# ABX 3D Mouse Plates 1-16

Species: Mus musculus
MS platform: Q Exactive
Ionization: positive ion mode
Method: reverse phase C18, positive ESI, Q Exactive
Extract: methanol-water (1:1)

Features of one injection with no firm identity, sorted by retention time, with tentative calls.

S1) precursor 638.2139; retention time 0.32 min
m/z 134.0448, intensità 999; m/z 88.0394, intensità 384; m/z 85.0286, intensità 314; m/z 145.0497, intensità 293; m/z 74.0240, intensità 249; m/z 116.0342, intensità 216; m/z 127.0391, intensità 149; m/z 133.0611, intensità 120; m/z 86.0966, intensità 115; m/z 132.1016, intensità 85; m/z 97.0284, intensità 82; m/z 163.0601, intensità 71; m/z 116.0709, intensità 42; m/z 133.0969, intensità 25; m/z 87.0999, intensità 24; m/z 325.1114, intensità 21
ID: Fragments with one fitting formula: 163.0601 C6H11O5+, 145.0497 C6H9O4+, 132.1016 C6H14NO2+, 127.0391 C6H7O3+, 116.0342 C4H6NO3+, 97.0284 C5H5O2+, 88.0394 C3H6NO2+, 86.0966 C5H12N+, 85.0286 C4H5O2+, 74.0240 C2H4NO2+. No formula scored well. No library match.

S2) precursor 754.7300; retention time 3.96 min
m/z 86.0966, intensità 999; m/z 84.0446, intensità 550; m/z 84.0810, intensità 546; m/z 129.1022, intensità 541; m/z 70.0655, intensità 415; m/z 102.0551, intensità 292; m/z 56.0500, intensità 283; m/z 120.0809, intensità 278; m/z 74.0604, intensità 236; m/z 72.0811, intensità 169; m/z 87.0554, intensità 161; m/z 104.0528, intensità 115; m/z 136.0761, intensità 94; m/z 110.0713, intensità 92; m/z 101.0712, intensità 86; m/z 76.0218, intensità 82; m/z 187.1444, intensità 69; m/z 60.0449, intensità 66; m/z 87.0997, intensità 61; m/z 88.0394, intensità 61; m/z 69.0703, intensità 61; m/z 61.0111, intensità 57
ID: Fragments with one fitting formula: 136.0761 C8H10NO+, 129.1022 C6H13N2O+, 120.0809 C8H10N+, 110.0713 C5H8N3+, 102.0551 C4H8NO2+, 101.0712 C4H9N2O+, 88.0394 C3H6NO2+, 87.0554 C3H7N2O+, 86.0966 C5H12N+, 84.0810 C5H10N+, 84.0446 C4H6NO+, 74.0604 C3H8NO+, 72.0811 C4H10N+, 70.0655 C4H8N+, 69.0703 C5H9+, 60.0449 C2H6NO+, 56.0500 C3H6N+. Possible markers: 120.0809 (phenylalanine immonium), 86.0966 (leucine or isoleucine immonium), 84.0810 (lysine or pipecolate immonium). Ranked ion formulas (unconfirmed): C47H96NO5+ 0.26. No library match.

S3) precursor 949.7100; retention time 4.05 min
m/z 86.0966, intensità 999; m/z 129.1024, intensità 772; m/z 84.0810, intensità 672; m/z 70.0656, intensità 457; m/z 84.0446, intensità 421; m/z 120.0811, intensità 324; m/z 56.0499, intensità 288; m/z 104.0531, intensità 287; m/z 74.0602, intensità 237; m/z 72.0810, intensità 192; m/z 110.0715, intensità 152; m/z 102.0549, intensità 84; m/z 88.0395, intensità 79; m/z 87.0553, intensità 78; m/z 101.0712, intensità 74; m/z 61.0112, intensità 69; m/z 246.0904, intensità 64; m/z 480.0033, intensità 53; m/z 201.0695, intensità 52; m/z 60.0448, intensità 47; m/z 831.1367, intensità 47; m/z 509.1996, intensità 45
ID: Fragments with one fitting formula: 129.1024 C6H13N2O+, 120.0811 C8H10N+, 110.0715 C5H8N3+, 102.0549 C4H8NO2+, 101.0712 C4H9N2O+, 88.0395 C3H6NO2+, 87.0553 C3H7N2O+, 86.0966 C5H12N+, 84.0810 C5H10N+, 84.0446 C4H6NO+, 74.0602 C3H8NO+, 72.0810 C4H10N+, 70.0656 C4H8N+, 56.0499 C3H6N+. Possible markers: 120.0811 (phenylalanine immonium), 110.0715 (histidine immonium), 86.0966 (leucine or isoleucine immonium). No formula scored well. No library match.

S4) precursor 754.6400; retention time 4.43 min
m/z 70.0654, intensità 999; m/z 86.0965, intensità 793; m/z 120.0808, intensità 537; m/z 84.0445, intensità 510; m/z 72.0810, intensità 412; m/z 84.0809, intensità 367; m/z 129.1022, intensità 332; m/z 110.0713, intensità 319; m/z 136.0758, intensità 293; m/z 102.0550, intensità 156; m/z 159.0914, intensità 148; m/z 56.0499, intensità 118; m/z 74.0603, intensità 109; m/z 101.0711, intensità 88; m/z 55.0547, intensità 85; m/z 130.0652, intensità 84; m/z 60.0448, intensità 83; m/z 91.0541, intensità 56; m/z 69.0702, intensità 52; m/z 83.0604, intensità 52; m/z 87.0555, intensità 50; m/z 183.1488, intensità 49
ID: Fragments with one fitting formula: 159.0914 C10H11N2+, 136.0758 C8H10NO+, 130.0652 C9H8N+, 129.1022 C6H13N2O+, 120.0808 C8H10N+, 110.0713 C5H8N3+, 102.0550 C4H8NO2+, 101.0711 C4H9N2O+, 91.0541 C7H7+, 86.0965 C5H12N+, 84.0809 C5H10N+, 84.0445 C4H6NO+, 83.0604 C4H7N2+, 74.0603 C3H8NO+, 72.0810 C4H10N+, 70.0654 C4H8N+, 69.0702 C5H9+, 60.0448 C2H6NO+, 56.0499 C3H6N+, 55.0547 C4H7+. Possible markers: 136.0758 (tyrosine immonium), 120.0808 (phenylalanine immonium), 110.0713 (histidine immonium). No formula scored well. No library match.

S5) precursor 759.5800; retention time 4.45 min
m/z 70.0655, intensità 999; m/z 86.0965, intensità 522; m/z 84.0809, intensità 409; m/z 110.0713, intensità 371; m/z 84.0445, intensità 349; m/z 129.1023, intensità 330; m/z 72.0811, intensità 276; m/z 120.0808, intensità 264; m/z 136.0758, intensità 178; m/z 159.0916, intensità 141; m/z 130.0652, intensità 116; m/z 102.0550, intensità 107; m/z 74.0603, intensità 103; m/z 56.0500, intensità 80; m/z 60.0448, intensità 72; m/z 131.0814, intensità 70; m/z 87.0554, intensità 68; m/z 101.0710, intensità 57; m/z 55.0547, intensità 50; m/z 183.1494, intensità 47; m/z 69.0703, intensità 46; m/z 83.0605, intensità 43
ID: Fragments with one fitting formula: 159.0916 C10H11N2+, 136.0758 C8H10NO+, 131.0814 C5H11N2O2+, 130.0652 C9H8N+, 129.1023 C6H13N2O+, 120.0808 C8H10N+, 110.0713 C5H8N3+, 102.0550 C4H8NO2+, 101.0710 C4H9N2O+, 87.0554 C3H7N2O+, 86.0965 C5H12N+, 84.0809 C5H10N+, 84.0445 C4H6NO+, 74.0603 C3H8NO+, 72.0811 C4H10N+, 70.0655 C4H8N+, 60.0448 C2H6NO+, 56.0500 C3H6N+. Possible markers: 136.0758 (tyrosine immonium), 120.0808 (phenylalanine immonium), 110.0713 (histidine immonium). No formula scored well. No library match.

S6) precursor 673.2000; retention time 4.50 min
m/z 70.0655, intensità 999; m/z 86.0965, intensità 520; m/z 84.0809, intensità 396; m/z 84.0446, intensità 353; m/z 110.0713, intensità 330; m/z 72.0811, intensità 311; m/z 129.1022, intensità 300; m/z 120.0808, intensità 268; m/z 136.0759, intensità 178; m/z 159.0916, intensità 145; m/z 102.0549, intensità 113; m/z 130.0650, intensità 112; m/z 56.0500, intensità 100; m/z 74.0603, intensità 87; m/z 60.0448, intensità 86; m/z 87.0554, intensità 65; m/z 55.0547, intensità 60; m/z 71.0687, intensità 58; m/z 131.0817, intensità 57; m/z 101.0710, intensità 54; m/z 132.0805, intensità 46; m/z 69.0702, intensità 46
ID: Fragments with one fitting formula: 159.0916 C10H11N2+, 136.0759 C8H10NO+, 131.0817 C5H11N2O2+, 130.0650 C9H8N+, 129.1022 C6H13N2O+, 120.0808 C8H10N+, 110.0713 C5H8N3+, 102.0549 C4H8NO2+, 101.0710 C4H9N2O+, 87.0554 C3H7N2O+, 86.0965 C5H12N+, 84.0809 C5H10N+, 84.0446 C4H6NO+, 74.0603 C3H8NO+, 72.0811 C4H10N+, 70.0655 C4H8N+, 60.0448 C2H6NO+, 56.0500 C3H6N+, 55.0547 C4H7+. Possible markers: 136.0759 (tyrosine immonium), 120.0808 (phenylalanine immonium), 110.0713 (histidine immonium). No formula scored well. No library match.

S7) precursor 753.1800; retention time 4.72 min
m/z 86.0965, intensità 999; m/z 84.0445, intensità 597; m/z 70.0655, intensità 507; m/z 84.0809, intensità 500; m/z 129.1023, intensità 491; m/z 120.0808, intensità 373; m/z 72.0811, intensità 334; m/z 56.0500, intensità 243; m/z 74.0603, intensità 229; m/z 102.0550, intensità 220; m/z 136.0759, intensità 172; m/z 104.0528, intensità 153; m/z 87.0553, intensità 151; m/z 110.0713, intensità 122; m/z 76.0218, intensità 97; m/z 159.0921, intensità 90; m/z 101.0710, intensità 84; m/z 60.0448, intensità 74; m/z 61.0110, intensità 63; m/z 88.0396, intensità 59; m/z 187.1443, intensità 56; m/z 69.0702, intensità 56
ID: Fragments with one fitting formula: 159.0921 C10H11N2+, 136.0759 C8H10NO+, 129.1023 C6H13N2O+, 120.0808 C8H10N+, 110.0713 C5H8N3+, 102.0550 C4H8NO2+, 101.0710 C4H9N2O+, 88.0396 C3H6NO2+, 87.0553 C3H7N2O+, 86.0965 C5H12N+, 84.0809 C5H10N+, 84.0445 C4H6NO+, 74.0603 C3H8NO+, 72.0811 C4H10N+, 70.0655 C4H8N+, 69.0702 C5H9+, 60.0448 C2H6NO+, 56.0500 C3H6N+. Possible markers: 136.0759 (tyrosine immonium), 120.0808 (phenylalanine immonium), 86.0965 (leucine or isoleucine immonium). No formula scored well. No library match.

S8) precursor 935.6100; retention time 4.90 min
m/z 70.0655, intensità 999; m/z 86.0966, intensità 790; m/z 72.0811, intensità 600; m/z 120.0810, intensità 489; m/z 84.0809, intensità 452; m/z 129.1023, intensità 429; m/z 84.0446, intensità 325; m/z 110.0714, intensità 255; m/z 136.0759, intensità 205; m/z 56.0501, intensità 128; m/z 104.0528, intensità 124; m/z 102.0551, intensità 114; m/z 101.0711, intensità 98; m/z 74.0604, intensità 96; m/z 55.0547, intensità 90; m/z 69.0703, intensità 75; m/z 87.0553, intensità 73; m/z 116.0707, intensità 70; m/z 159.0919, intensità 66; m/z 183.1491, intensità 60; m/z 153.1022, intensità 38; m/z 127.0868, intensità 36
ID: Fragments with one fitting formula: 159.0919 C10H11N2+, 136.0759 C8H10NO+, 129.1023 C6H13N2O+, 120.0810 C8H10N+, 116.0707 C5H10NO2+, 110.0714 C5H8N3+, 102.0551 C4H8NO2+, 101.0711 C4H9N2O+, 87.0553 C3H7N2O+, 86.0966 C5H12N+, 84.0809 C5H10N+, 84.0446 C4H6NO+, 74.0604 C3H8NO+, 72.0811 C4H10N+, 70.0655 C4H8N+, 69.0703 C5H9+, 56.0501 C3H6N+, 55.0547 C4H7+. Possible markers: 136.0759 (tyrosine immonium), 120.0810 (phenylalanine immonium), 110.0714 (histidine immonium). No formula scored well. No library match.
